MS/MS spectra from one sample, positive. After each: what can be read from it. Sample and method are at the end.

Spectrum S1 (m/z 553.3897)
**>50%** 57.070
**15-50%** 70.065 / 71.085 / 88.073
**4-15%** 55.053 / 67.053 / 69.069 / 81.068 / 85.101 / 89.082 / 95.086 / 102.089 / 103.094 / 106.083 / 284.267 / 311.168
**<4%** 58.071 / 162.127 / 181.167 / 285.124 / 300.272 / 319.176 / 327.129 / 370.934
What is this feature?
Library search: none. No formula scored well. Low-mass fragments fit 95.086 C7H11+, 85.101 C6H13+, 71.085 C5H11+, 70.065 C4H8N+, 69.069 C5H9+, 57.070 C4H9+, 55.053 C4H7+. Often a marker: 70.065 (proline immonium); isomers are possible. Eluted at 204 s.

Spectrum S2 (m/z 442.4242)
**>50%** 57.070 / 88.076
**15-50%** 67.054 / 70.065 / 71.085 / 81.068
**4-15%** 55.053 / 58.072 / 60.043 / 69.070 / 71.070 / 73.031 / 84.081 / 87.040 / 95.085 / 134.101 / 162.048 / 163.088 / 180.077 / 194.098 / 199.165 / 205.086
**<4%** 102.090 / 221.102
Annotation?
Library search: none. Ranked ion formulas (unconfirmed): C27H56NO3+ (score 0.81, explains 74%). If right, neutral C27H55NO3, [M+H]+. Assuming C27H56NO3+: fragment formulas: 95.085 C7H11+, 88.076 C4H10NO+, 84.081 C5H10N+, 81.068 C6H9+, 71.085 C5H11+, 70.065 C4H8N+, 69.070 C5H9+, 67.054 C5H7+, 60.043 C2H6NO+, 57.070 C4H9+, 55.053 C4H7+. Eluted at 200 s.

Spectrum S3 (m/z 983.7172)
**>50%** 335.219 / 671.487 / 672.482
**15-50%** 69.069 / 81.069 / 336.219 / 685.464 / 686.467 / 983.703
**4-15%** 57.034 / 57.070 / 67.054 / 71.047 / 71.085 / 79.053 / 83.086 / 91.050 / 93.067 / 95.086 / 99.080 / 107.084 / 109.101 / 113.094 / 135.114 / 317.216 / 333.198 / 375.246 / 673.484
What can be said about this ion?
Likely formula C57H100O11 ([M+Na]+, ion C57H100NaO11+). Estimated probability 0.95. Eluted at 208 s.
Assigned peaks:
983.703 = C57H100NaO11+ precursor
375.246 = C21H36NaO4+
109.101 = C8H13+
99.080 = C6H11O+
95.086 = C7H11+
83.086 = C6H11+
81.069 = C6H9+
79.053 = C6H7+
71.085 = C5H11+
71.047 = C4H7O+
69.069 = C5H9+
67.054 = C5H7+
57.070 = C4H9+
57.034 = C3H5O+

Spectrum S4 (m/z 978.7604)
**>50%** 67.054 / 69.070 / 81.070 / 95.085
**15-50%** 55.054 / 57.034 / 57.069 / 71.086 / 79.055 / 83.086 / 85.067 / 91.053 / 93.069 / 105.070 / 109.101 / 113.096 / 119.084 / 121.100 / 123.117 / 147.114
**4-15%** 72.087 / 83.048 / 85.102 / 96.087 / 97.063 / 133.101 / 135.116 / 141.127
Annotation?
Tentative composition C57H104NO11+. Estimated probability 0.67. Eluted at 211 s.
Assigned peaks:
141.127 = C9H17O+
135.116 = C10H15+
133.101 = C10H13+
123.117 = C9H15+
121.100 = C9H13+
119.084 = C9H11+
113.096 = C7H13O+
109.101 = C8H13+
105.070 = C8H9+
97.063 = C6H9O+
95.085 = C7H11+
93.069 = C7H9+
91.053 = C7H7+
85.102 = C6H13+
83.086 = C6H11+
83.048 = C5H7O+
81.070 = C6H9+
79.055 = C6H7+
71.086 = C5H11+
69.070 = C5H9+
67.054 = C5H7+
57.069 = C4H9+
57.034 = C3H5O+
55.054 = C4H7+

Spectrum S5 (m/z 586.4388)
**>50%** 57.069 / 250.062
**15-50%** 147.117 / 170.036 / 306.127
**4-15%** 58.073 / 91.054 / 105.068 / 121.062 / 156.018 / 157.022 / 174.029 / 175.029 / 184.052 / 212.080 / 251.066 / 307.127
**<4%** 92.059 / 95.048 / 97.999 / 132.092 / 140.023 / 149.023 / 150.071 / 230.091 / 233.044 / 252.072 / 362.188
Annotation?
Tentative composition C36H61NO3P+. Estimated probability 0.54. Eluted at 211 s.
Assigned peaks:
147.117 = C11H15+
91.054 = C7H7+
57.069 = C4H9+

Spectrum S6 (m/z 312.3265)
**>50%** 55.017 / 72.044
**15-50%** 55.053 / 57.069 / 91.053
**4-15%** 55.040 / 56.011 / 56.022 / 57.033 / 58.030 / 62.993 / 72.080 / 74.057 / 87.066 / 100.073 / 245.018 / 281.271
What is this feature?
Likely formula C20H41NO ([M+H]+, ion C20H42NO+). Estimated probability 0.85. Eluted at 202 s.
Assigned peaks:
72.080 = C4H10N+
72.044 = C3H6NO+
58.030 = C2H4NO+
57.069 = C4H9+
57.033 = C3H5O+
55.053 = C4H7+
55.017 = C3H3O+

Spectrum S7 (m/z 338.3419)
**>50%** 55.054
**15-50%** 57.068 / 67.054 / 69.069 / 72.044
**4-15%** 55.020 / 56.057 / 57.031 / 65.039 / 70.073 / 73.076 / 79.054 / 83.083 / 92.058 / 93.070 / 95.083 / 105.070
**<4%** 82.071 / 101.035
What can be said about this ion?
A weak lead: FA 22:1 amide, C22H43NO, [M+H]+. Estimated probability 0.57. Eluted at 212 s.
Assigned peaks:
105.070 = C8H9+
93.070 = C7H9+
79.054 = C6H7+
72.044 = C3H6NO+
69.069 = C5H9+
67.054 = C5H7+
65.039 = C5H5+
55.054 = C4H7+

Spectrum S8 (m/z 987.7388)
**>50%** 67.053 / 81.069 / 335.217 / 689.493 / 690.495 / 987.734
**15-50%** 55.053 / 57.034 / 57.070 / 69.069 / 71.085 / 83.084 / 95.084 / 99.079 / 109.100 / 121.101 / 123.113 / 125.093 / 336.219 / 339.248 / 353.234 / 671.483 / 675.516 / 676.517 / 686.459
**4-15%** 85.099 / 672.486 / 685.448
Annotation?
Tentative composition C57H104NaO11+. Eluted at 212 s.
Assigned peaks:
987.734 = C57H104NaO11+ precursor
671.483 = C39H68NaO7+
353.234 = C20H33O5+
339.248 = C18H36NaO4+
335.217 = C18H32NaO4+
125.093 = C6H14NaO+
121.101 = C9H13+
109.100 = C8H13+
99.079 = C6H11O+
83.084 = C6H11+
81.069 = C6H9+
71.085 = C5H11+
69.069 = C5H9+
67.053 = C5H7+
57.070 = C4H9+
57.034 = C3H5O+
55.053 = C4H7+

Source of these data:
Source: Antarctic bacteria
MS platform: Agilent QTOF
Data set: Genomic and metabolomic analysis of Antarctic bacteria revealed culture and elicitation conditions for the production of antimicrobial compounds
